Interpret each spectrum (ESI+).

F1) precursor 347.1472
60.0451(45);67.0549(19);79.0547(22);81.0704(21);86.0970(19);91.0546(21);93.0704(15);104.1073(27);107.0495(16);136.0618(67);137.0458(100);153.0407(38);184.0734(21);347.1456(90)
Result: Fragments with one fitting formula: 107.0495 C7H7O+, 104.1073 C5H14NO+, 93.0704 C7H9+, 91.0546 C7H7+, 86.0970 C5H12N+, 81.0704 C6H9+, 79.0547 C6H7+, 67.0549 C5H7+, 60.0451 C2H6NO+. Often a marker: 104.1073 (choline), 91.0546 (benzyl or tropylium); isomers are possible. No formula scored well. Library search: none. Retention 143 s.

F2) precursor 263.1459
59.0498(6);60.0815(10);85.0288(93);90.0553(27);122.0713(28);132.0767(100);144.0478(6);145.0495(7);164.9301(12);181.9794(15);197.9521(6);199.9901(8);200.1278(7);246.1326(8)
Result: Tentatively Creatine, CN(CC(=O)O)C(=N)N (C4H9N3O2, [2M+H]+). Another ion of the same compound would help confirm this. Retention 29 s.
Fragment ions: 132.0767 C4H10N3O2+; 122.0713 C6H8N3+; 90.0553 C3H8NO2+; 85.0288 C4H5O2+; 60.0815 C3H10N+; 59.0498 C3H7O+

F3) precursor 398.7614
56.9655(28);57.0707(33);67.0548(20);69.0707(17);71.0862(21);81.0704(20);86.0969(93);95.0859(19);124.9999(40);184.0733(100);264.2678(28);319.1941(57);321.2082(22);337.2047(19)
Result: Fragments with one fitting formula: 95.0859 C7H11+, 86.0969 C5H12N+, 81.0704 C6H9+, 71.0862 C5H11+, 69.0707 C5H9+, 67.0548 C5H7+, 57.0707 C4H9+. No formula scored well. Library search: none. Retention 350 s.

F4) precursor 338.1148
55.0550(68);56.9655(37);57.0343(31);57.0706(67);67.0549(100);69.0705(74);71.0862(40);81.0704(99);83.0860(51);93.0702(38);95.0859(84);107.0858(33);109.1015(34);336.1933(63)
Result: Tentative formulas, best first: C16H21NO5P+ 0.54; C17H21ClNO4+ 0.14. The first would be C16H20NO5P as [M+H]+. Under C16H21NO5P+: main product ions: 109.1015 C8H13+, 107.0858 C8H11+, 95.0859 C7H11+, 93.0702 C7H9+, 83.0860 C6H11+, 81.0704 C6H9+, 71.0862 C5H11+, 69.0705 C5H9+, 67.0549 C5H7+, 57.0706 C4H9+, 57.0343 C3H5O+, 55.0550 C4H7+. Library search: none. Retention 349 s.

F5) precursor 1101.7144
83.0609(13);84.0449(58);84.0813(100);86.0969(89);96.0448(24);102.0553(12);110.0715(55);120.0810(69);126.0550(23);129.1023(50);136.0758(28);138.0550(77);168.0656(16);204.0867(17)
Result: Fragments with one fitting formula: 120.0810 C8H10N+, 110.0715 C5H8N3+, 102.0553 C4H8NO2+, 96.0448 C5H6NO+, 86.0969 C5H12N+, 84.0813 C5H10N+, 84.0449 C4H6NO+, 83.0609 C4H7N2+. Often a marker: 120.0810 (phenylalanine immonium), 110.0715 (histidine immonium), 84.0813 (lysine or pipecolate immonium); isomers are possible. No formula scored well. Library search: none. Retention 352 s.

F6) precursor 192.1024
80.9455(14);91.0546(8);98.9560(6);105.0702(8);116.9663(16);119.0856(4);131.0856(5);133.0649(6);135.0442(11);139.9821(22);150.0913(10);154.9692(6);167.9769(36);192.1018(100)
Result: Tentative composition C11H14NO2+. This spectrum alone may not be enough to confirm it. Retention 138 s.

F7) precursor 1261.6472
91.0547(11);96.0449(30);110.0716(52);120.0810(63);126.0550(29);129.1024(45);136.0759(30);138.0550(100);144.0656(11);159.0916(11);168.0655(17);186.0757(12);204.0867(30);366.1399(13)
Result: Fragments with one fitting formula: 159.0916 C10H11N2+, 144.0656 C6H10NO3+, 136.0759 C8H10NO+, 129.1024 C6H13N2O+, 120.0810 C8H10N+, 110.0716 C5H8N3+, 96.0449 C5H6NO+, 91.0547 C7H7+. Often a marker: 136.0759 (tyrosine immonium), 120.0810 (phenylalanine immonium), 110.0716 (histidine immonium); isomers are possible. No formula scored well. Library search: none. Retention 350 s.

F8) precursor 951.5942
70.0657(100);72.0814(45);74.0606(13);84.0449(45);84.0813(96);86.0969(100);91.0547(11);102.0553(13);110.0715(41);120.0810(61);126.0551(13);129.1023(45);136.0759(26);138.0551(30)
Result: Fragments with one fitting formula: 138.0551 C7H8NO2+, 136.0759 C8H10NO+, 126.0551 C6H8NO2+, 120.0810 C8H10N+, 110.0715 C5H8N3+, 102.0553 C4H8NO2+, 91.0547 C7H7+, 86.0969 C5H12N+, 84.0813 C5H10N+, 84.0449 C4H6NO+, 74.0606 C3H8NO+, 72.0814 C4H10N+, 70.0657 C4H8N+. Often a marker: 136.0759 (tyrosine immonium), 120.0810 (phenylalanine immonium), 110.0715 (histidine immonium); isomers are possible. No formula scored well. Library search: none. Retention 352 s.

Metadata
Organism or sample type: Mus musculus
Instrument: Q Exactive
Method: C8 column, positive mode, Q Exactive
Extract: methanol-water (1:1)
Latitude and longitude as deposited: 35.19 N, 97.44 W
Material: heart slices
Dataset: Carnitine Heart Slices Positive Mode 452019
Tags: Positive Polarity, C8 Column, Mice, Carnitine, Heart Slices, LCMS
